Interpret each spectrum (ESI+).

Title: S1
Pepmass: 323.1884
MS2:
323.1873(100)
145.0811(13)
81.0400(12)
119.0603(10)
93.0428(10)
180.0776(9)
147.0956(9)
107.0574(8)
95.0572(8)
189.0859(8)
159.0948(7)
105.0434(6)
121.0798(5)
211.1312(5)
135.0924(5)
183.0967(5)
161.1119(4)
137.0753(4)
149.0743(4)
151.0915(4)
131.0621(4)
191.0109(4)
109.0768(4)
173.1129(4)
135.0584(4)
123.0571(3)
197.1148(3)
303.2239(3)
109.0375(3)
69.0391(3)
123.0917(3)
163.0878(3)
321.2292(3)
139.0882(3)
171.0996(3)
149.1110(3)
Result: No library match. No formula scored well. Small ions: 123.0917 C7H11N2+, 119.0603 C7H7N2+. RT 6.5 min.

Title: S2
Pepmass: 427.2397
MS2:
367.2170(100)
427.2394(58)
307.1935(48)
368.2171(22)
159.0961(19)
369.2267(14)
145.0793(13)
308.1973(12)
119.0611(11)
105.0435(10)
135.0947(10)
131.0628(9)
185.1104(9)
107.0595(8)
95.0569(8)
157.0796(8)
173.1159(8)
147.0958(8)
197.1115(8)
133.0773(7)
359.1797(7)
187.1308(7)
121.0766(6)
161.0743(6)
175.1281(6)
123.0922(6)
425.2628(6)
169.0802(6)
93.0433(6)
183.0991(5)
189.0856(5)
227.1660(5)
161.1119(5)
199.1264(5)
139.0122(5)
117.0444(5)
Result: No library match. No formula scored well. Precursor loses C2H4O2 to 367.2170. Small ions: 123.0922 C7H11N2+. RT 5.8 min.

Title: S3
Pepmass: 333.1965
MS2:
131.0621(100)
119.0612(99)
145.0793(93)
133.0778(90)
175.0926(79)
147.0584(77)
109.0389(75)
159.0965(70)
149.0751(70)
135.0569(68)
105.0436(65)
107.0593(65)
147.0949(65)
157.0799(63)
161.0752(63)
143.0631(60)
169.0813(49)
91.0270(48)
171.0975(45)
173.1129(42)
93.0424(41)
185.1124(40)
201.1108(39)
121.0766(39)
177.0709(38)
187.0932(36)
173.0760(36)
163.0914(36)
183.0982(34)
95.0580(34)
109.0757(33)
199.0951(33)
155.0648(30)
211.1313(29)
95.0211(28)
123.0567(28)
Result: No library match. No formula scored well. Small ions: 109.0757 C6H9N2+. RT 4.2 min.

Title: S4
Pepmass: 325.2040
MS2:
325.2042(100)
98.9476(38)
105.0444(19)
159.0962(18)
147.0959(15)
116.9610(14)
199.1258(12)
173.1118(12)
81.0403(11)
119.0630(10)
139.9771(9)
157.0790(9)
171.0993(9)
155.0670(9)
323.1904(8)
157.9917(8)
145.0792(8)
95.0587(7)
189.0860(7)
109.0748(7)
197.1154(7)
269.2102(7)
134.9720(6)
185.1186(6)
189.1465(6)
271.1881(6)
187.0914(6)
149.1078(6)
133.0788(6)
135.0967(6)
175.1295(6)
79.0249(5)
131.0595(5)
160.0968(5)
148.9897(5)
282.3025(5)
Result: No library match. No formula scored well. Small ions: 149.1078 C9H13N2+, 105.0444 C6H5N2+. RT 6.2 min.

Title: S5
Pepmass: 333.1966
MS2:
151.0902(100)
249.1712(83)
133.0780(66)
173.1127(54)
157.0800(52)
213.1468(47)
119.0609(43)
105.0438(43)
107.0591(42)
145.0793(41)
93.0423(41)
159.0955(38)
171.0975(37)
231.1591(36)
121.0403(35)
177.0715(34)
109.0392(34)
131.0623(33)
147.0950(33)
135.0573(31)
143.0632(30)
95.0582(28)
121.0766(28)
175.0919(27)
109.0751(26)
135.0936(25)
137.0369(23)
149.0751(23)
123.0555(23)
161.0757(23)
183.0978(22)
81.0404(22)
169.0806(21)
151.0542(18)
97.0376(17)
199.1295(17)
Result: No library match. No formula scored well. Small ions: 123.0555 C6H7N2O+, 119.0609 C7H7N2+, 109.0392 C5H5N2O+. RT 5.2 min.

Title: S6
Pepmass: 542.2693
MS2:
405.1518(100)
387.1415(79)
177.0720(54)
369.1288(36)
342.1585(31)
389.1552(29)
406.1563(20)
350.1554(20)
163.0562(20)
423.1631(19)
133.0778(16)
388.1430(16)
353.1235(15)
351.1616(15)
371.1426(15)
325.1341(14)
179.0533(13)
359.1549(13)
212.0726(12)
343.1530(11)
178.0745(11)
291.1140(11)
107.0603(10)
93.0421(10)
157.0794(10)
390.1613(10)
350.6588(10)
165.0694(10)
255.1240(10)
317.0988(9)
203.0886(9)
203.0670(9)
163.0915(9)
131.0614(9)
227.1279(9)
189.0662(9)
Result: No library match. No formula scored well. Small ions: 107.0603 C6H7N2+. RT 3.9 min.

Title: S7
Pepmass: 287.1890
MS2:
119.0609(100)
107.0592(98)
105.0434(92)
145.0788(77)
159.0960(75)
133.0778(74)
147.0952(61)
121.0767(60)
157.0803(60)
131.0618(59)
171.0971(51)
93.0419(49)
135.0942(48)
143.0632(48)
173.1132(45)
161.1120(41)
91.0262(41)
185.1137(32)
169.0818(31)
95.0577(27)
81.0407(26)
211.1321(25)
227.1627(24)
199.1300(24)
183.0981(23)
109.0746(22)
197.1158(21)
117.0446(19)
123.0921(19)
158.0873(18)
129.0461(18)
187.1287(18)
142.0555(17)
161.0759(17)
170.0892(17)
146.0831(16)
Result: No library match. No formula scored well. Small ions: 123.0921 C7H11N2+, 119.0609 C7H7N2+. RT 4.4 min.

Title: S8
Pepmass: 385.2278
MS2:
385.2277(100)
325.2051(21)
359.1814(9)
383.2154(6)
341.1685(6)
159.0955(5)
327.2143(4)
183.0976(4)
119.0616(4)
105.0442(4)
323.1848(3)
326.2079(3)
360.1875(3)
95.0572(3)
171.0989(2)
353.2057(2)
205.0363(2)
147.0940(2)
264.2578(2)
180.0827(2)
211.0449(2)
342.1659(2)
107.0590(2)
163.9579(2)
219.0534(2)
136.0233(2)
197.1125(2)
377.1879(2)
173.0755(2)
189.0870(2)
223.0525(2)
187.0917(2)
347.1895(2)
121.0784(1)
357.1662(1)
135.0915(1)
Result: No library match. No formula scored well. Precursor loses C2H4O2 to 325.2051. Small ions: 135.0915 C8H11N2+, 105.0442 C6H5N2+. RT 6.2 min.

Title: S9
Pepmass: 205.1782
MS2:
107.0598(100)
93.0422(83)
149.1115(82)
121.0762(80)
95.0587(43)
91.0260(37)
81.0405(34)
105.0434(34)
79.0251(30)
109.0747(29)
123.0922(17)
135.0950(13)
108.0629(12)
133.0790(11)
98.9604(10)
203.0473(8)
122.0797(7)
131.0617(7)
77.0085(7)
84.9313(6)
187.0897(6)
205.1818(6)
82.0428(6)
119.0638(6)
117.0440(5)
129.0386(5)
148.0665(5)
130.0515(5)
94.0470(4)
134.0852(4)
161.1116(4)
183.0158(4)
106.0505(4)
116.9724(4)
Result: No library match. No formula scored well. RT 5.9 min.

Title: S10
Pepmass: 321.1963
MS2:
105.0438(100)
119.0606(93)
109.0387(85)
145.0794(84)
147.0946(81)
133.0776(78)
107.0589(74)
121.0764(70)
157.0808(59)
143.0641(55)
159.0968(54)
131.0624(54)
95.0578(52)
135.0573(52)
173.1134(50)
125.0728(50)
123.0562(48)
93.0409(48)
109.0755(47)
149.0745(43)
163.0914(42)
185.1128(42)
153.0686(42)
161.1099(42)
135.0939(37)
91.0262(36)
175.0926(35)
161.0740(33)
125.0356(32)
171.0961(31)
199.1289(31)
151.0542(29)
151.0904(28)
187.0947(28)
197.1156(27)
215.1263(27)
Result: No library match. No formula scored well. Small ions: 119.0606 C7H7N2+, 109.0755 C6H9N2+. RT 3.5 min.

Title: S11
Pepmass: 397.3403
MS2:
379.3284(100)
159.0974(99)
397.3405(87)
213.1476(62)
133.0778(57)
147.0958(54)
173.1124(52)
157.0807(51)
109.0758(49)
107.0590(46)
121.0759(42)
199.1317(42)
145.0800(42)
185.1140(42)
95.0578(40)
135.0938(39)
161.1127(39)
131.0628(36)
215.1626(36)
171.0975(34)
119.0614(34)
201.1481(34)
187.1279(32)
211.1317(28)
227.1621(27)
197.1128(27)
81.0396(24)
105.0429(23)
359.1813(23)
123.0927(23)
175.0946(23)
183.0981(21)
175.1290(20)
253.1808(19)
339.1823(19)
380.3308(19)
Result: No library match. No formula scored well. Precursor loses H2O to 379.3284. Small ions: 109.0758 C6H9N2+. RT 6.2 min.

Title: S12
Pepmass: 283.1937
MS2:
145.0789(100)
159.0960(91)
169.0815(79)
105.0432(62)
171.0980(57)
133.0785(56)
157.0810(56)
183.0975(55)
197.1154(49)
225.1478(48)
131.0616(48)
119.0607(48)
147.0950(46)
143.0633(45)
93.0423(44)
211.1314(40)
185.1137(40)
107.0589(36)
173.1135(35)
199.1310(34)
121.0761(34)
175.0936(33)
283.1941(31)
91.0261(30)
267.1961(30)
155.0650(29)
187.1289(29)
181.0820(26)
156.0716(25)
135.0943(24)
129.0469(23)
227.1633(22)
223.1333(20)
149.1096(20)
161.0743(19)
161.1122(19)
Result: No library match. No formula scored well. Small ions: 119.0607 C7H7N2+. RT 5.4 min.

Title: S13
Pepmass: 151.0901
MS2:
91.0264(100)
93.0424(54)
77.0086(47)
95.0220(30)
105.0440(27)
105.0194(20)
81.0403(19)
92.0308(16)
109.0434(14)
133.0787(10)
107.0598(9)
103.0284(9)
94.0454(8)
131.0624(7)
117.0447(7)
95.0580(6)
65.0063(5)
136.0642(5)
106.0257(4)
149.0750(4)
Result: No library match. No formula scored well. Precursor loses C3H6 to 109.0434. RT 5.6 min.

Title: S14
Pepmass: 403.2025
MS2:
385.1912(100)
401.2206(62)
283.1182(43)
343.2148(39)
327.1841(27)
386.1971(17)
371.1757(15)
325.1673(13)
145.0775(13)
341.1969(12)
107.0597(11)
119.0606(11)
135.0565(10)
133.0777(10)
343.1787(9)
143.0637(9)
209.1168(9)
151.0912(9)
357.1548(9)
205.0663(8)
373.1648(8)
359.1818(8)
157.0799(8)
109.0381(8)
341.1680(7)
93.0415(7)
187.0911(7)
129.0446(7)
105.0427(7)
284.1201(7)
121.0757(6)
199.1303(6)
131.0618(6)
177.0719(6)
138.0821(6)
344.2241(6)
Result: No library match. No formula scored well. Precursor loses H2O to 385.1912, CH4O to 371.1757. Small ions: 129.0446 C8H5N2+, 119.0606 C7H7N2+. RT 4.2 min.

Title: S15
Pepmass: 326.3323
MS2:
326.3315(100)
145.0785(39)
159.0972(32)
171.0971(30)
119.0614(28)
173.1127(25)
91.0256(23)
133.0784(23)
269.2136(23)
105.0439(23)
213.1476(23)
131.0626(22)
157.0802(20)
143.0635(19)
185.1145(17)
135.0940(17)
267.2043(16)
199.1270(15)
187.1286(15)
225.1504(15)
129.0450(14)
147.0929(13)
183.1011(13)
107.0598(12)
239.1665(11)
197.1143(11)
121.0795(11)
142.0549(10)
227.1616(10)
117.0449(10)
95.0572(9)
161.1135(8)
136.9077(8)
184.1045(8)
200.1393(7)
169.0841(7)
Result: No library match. No formula scored well. Small ions: 117.0449 C7H5N2+, 107.0598 C6H7N2+. RT 6.3 min.

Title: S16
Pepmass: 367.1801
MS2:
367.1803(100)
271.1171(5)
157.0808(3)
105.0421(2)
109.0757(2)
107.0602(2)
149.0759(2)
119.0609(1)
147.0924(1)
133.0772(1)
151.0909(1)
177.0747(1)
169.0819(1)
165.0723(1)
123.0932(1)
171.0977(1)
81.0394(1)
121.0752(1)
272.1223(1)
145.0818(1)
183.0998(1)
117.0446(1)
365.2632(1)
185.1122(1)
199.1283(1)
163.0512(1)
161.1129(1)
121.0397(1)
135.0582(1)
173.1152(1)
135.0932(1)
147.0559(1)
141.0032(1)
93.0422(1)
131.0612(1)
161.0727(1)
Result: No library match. No formula scored well. Small ions: 119.0609 C7H7N2+, 117.0446 C7H5N2+, 109.0757 C6H9N2+, 107.0602 C6H7N2+. RT 5.4 min.

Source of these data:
Source: Sarcophyton glaucum
Acquired on: maXis
Study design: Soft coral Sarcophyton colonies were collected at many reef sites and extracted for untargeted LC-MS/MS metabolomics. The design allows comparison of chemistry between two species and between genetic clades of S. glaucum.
Genotype: clade D
Method: C18 reverse phase, ESI positive, maXis
Material: soft coral tissue, dried
Extract: dichloromethane-methanol (1:1)
Latitude and longitude as deposited: 7.83 N, 134.52 E
Study: Sarcophyton coral samples from Palau
MassIVE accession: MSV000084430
